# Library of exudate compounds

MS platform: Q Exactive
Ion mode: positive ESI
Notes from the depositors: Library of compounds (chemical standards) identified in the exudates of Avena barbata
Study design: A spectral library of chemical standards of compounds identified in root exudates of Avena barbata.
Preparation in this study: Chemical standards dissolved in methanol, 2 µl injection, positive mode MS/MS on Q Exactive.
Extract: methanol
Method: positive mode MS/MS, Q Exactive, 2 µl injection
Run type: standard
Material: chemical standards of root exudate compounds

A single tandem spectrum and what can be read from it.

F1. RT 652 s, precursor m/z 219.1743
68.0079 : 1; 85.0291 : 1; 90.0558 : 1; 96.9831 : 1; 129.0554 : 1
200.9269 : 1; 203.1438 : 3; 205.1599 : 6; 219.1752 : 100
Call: No annotation.
